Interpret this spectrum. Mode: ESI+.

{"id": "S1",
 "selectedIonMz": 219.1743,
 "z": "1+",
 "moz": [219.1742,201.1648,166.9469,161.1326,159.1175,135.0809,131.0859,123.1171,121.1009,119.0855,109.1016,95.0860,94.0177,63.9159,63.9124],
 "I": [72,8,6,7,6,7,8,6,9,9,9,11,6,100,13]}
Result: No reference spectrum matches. No confident formula. Fragments with one fitting formula: 161.1326 C12H17+, 159.1175 C12H15+, 135.0809 C9H11O+, 131.0859 C10H11+, 119.0855 C9H11+, 109.1016 C8H13+, 95.0860 C7H11+. Observed at 0.4 min.

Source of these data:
Organism or sample type: Euphorbiaceae
Acquired on: Q-Exactive Plus
Preparation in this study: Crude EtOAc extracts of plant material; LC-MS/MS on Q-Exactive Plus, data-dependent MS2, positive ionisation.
Setting: New Caledonia
Material: plant crude extract
Extract: ethyl acetate
Method: Q-Exactive Plus, ddMS2, positive mode
Title: New Caledonian Euphorbiaceae part2
MassIVE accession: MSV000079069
